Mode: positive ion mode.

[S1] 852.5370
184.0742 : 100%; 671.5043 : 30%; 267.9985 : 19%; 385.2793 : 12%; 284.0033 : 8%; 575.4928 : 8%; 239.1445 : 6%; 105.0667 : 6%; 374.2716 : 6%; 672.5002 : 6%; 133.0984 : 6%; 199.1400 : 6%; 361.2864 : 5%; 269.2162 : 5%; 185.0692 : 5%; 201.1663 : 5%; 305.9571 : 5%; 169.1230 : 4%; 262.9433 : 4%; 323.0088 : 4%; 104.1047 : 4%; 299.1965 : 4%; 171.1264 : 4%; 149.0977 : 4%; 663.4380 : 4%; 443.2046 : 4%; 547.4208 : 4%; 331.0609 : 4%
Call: Best ion formula, uncertain: C46H79NO11P+. (p = 0.66). Retention 554 s.
Peak formulas, by exact mass: m/z 169.1230 C10H17O2+; m/z 239.1445 C17H19O+; m/z 267.9985 C10H7NO6P+

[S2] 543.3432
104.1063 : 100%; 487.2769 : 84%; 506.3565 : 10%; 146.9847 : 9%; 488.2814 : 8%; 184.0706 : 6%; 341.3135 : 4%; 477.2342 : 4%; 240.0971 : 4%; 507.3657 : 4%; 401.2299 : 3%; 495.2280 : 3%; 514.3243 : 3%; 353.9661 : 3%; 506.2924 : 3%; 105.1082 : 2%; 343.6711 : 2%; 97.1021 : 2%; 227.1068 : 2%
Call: Mass differences fit C4H8 to 487.2769. Low-mass fragments fit 104.1063 C5H14NO+. Commonly read as 104.1063 (choline), though other structures fit. Retention 443 s.

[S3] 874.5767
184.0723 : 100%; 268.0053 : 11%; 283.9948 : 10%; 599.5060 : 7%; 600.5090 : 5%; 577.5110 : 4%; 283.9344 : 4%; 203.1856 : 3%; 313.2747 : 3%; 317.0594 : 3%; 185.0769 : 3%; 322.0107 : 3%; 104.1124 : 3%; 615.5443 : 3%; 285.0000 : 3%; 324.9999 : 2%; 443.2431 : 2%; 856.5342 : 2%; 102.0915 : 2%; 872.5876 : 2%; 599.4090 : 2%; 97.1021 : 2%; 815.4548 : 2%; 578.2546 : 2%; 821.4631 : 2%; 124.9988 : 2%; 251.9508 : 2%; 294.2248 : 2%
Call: Best ion formula, uncertain: C46H85NO12P+. A better scan would help confirm this. (p = 0.69). Retention 541 s.
Peak formulas, by exact mass: m/z 268.0053 C3H11NO11P+; m/z 283.9948 C10H7NO7P+; m/z 599.5060 C39H67O4+; m/z 600.5090 C35H71NO4P+

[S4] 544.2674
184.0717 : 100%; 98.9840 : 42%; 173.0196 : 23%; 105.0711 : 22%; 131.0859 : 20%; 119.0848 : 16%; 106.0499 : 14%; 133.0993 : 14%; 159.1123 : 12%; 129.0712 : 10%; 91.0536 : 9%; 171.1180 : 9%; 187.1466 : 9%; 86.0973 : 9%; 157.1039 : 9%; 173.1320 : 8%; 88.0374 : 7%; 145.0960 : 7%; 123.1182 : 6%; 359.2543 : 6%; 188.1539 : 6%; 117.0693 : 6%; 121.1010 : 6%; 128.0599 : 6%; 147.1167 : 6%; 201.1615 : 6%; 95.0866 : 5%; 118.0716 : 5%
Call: A weak lead: LPS 20:5, C26H42NO9P, [M+H]+. (p = 0.65). Retention 366 s.
Peak formulas, by exact mass: m/z 86.0973 C5H12N+; m/z 91.0536 C7H7+; m/z 95.0866 C7H11+; m/z 98.9840 H4O4P+; m/z 106.0499 C3H8NO3+; m/z 117.0693 C9H9+; m/z 119.0848 C9H11+; m/z 121.1010 C9H13+; m/z 131.0859 C10H11+; m/z 147.1167 C11H15+; m/z 173.0196 C3H10O6P+; m/z 173.1320 C13H17+; m/z 187.1466 C14H19+; m/z 359.2543 C23H35O3+

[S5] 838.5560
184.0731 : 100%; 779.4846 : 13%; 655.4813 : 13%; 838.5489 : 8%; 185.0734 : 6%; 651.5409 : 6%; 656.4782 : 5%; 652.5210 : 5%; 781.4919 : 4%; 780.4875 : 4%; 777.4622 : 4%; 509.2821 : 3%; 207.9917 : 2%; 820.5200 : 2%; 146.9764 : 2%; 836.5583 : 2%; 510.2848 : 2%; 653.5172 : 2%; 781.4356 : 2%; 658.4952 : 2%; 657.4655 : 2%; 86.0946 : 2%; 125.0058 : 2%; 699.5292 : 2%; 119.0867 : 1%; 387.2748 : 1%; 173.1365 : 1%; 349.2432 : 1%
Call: Best ion formula, uncertain: C46H81NO10P+. Class: Glycerophospholipids. (p = 0.78). Retention 500 s.
Peak formulas, by exact mass: m/z 656.4782 C40H67NO4P+; m/z 779.4846 C43H72O10P+ loss of C3H9N; m/z 838.5489 C46H81NO10P+ (precursor)

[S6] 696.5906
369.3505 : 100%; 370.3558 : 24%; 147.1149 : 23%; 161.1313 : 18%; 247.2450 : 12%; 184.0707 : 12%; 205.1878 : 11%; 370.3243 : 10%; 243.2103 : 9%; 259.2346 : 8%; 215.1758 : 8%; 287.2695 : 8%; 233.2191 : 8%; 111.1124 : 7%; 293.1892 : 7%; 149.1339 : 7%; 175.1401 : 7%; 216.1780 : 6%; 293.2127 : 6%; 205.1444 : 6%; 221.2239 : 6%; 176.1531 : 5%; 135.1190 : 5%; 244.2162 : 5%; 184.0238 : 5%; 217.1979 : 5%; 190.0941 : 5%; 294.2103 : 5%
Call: Likely formula C45H74O4 ([M+NH4]+, ion C45H78NO4+). Class: Steroids and steroid derivatives. (p = 0.77). Retention 559 s.
Peak formulas, by exact mass: m/z 161.1313 C12H17+; m/z 205.1444 C10H21O4+; m/z 243.2103 C18H27+; m/z 293.1892 C21H25O+; m/z 369.3505 C27H45+

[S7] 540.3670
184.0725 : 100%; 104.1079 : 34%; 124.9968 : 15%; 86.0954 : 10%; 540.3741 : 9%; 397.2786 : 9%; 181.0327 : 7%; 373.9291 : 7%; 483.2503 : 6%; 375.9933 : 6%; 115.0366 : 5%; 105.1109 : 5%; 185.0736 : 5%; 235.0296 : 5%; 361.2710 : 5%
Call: Likely formula C26H54NO8P ([M+H]+, ion C26H55NO8P+). Class: Glycerophospholipids. (p = 0.89). Retention 407 s.
Peak formulas, by exact mass: m/z 86.0954 C5H12N+; m/z 104.1079 C5H14NO+; m/z 361.2710 C23H37O3+

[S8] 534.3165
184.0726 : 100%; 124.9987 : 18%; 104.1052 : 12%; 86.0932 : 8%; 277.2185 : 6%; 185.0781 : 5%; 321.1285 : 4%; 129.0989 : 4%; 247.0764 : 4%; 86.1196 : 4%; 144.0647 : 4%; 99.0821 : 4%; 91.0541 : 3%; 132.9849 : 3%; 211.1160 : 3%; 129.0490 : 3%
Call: Best ion formula, uncertain: C26H49NO8P+. A better scan would help confirm this. (p = 0.76). Retention 334 s.
Peak formulas, by exact mass: m/z 124.9987 C2H6O4P+

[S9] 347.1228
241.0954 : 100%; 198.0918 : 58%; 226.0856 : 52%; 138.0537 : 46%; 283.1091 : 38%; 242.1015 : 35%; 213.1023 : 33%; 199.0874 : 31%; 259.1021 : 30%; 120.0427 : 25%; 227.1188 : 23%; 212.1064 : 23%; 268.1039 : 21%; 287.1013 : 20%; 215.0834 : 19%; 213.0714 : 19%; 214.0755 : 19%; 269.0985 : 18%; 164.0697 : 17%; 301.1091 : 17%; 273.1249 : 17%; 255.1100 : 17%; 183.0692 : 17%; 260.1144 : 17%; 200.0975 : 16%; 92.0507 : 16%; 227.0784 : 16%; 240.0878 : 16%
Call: Best ion formula, uncertain: C17H19N2O6+. (p = 0.54). Retention 202 s.
Peak formulas, by exact mass: m/z 120.0427 C7H6NO+; m/z 138.0537 C7H8NO2+; m/z 164.0697 C9H10NO2+; m/z 198.0918 C13H12NO+; m/z 199.0874 C12H11N2O+; m/z 212.1064 C14H14NO+; m/z 213.1023 C13H13N2O+; m/z 226.0856 C14H12NO2+; m/z 227.1188 C14H15N2O+; m/z 240.0878 C11H14NO5+; m/z 241.0954 C14H13N2O2+; m/z 273.1249 C15H17N2O3+ loss of C2H2O3; m/z 283.1091 C16H15N2O3+ loss of CH2O2 + H2O; m/z 287.1013 C15H15N2O4+ loss of C2H4O2
Chance of each structure for C17H18N2O6 [M+H]+: COC(=O)C1=C(C)NC(C)=C(C(=O)OC)C1c1ccc([N+](=O)[O-])cc1 (10%); Cc1ccc(C)c(C2NC(CC(=O)O)(C(=O)O)C3C(=O)NC(=O)C23)c1 (8%); something else (82%)

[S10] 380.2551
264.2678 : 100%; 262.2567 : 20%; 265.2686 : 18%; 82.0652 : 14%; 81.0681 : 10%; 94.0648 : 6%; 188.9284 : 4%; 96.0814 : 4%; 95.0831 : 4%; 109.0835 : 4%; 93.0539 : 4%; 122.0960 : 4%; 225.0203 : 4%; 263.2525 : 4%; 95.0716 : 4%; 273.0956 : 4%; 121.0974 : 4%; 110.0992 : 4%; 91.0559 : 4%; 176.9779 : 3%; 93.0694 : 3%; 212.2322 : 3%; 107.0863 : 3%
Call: Ion formula C18H39NO5P+; adduct and structure open. A better scan would help confirm this. Retention 361 s.

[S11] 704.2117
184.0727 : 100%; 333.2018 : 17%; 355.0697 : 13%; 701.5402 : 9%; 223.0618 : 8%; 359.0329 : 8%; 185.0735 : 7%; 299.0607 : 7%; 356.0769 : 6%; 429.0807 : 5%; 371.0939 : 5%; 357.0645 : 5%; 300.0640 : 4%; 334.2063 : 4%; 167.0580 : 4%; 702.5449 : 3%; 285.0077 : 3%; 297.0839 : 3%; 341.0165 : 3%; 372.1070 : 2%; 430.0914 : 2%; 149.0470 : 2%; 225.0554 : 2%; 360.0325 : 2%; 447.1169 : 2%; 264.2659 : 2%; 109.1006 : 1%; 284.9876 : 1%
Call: Likely siloxane background ion. (p = 0.95). Retention 585 s.

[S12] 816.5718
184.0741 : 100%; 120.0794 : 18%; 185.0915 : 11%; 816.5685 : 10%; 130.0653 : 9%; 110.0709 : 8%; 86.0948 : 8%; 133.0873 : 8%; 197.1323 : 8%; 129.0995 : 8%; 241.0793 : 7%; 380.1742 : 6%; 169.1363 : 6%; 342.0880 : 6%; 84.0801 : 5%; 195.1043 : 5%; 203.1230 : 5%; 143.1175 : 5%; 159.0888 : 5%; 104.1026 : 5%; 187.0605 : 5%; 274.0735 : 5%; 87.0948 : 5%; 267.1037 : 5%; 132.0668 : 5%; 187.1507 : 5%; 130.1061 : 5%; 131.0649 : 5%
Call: A weak lead: PC 36:3;O2, C44H82NO10P, [M+H]+. (p = 0.66). Retention 370 s.
Peak formulas, by exact mass: m/z 84.0801 C5H10N+; m/z 120.0794 C8H10N+; m/z 130.0653 C9H8N+; m/z 187.0605 C8H11O5+; m/z 197.1323 C15H17+; m/z 816.5685 C44H83NO10P+ (precursor)

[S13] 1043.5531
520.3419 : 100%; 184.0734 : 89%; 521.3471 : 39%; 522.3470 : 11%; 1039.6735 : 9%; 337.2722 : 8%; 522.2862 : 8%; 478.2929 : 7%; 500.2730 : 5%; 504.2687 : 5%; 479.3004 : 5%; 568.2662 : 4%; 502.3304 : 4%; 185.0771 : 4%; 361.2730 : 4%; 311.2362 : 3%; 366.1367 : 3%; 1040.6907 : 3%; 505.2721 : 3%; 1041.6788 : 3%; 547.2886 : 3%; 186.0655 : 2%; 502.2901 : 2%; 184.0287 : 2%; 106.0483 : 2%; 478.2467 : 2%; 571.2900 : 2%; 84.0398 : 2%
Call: Best ion formula, uncertain: C48H89N2O18P2+. This ion alone may not settle the call. Much of the strong signal is not assigned to this ion. Retention 381 s.

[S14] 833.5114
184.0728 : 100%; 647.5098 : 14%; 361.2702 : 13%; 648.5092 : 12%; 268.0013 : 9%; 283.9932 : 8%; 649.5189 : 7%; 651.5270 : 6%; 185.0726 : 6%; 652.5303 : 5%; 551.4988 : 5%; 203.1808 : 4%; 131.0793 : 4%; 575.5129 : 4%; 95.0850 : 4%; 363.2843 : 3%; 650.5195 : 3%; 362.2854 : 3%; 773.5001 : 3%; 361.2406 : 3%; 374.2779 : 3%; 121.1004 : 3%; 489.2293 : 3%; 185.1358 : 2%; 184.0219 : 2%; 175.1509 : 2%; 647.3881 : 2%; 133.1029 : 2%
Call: A weak lead: PS 40:8, C46H74NO10P, [M+H]+. The selected precursor is its M+1 isotope peak. (p = 0.69). Retention 584 s.

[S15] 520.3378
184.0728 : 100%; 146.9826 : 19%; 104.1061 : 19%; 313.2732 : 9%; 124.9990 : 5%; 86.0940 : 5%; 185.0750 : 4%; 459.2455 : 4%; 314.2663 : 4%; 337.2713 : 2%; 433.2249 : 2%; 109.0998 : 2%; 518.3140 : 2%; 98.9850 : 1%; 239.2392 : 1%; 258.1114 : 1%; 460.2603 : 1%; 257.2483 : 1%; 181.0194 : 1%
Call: A weak lead: LPC 18:2, C26H50NO7P, [M+H]+. (p = 0.54). Retention 393 s.
Peak formulas, by exact mass: m/z 104.1061 C5H14NO+; m/z 124.9990 C2H6O4P+; m/z 146.9826 C4H4O4P+; m/z 313.2732 C19H37O3+; m/z 314.2663 C18H36NO3+

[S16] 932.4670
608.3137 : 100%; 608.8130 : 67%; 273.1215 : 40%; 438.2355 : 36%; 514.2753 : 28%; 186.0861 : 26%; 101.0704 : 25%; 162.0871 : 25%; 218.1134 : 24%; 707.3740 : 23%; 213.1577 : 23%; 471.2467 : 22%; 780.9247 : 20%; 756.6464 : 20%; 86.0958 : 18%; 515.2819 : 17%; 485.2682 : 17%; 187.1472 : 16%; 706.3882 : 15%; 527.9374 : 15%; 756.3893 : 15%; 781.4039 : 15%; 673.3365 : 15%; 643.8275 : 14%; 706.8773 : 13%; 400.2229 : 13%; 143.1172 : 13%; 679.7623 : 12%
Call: Low-mass fragments fit 101.0704 C4H9N2O+, 86.0958 C5H12N+. Commonly read as 86.0958 (leucine or isoleucine immonium), though other structures fit. Retention 247 s.

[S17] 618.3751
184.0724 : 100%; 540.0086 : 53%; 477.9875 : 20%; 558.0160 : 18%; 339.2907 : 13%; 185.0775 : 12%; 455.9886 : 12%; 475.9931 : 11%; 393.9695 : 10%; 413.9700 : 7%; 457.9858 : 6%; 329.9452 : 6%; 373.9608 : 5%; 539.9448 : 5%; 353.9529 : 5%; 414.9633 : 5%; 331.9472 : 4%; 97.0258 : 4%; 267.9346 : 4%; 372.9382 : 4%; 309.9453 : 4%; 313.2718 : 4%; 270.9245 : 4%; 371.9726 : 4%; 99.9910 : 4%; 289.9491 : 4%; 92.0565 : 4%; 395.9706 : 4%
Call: Best ion formula, uncertain: C31H57NO9P+. Retention 408 s.

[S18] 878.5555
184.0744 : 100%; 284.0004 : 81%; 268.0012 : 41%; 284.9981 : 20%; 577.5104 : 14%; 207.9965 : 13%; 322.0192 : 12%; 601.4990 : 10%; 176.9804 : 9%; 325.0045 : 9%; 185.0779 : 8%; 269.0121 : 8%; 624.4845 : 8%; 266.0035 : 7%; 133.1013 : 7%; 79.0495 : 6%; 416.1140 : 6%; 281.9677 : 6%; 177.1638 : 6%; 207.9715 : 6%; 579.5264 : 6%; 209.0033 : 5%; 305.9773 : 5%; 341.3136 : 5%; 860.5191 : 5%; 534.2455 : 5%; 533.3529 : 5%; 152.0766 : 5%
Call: A weak lead: PC 40:8;O3, C48H80NO11P, [M+H]+. (p = 0.59). Retention 578 s.
Peak formulas, by exact mass: m/z 133.1013 C10H13+; m/z 176.9804 CH6O8P+; m/z 177.1638 C13H21+; m/z 266.0035 C7H9NO8P+; m/z 268.0012 C10H7NO6P+; m/z 284.9981 C7H10O10P+; m/z 416.1140 C24H18NO6+; m/z 534.2455 C24H41NO10P+

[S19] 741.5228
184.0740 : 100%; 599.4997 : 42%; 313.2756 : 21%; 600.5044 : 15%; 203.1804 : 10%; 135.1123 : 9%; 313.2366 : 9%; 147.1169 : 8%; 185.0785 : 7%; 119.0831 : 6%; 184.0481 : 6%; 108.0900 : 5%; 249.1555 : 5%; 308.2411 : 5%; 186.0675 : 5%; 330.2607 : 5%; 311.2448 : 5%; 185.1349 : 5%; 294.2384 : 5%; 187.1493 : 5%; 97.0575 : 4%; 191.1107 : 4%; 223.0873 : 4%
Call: Best ion formula, uncertain: C41H75NO8P+. The selected precursor is its M+1 isotope peak. (p = 0.82). Retention 566 s.

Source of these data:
Sample origin: Mus musculus
Acquired on: maXis
Study design: Blood samples from antibiotic-treated mice were profiled by mass spectrometry.
Sample metadata: method: maXis qTOF; material: blood
Data set: Antibiotic Mice blood 2.11.19
Tags: antibiotics
Repository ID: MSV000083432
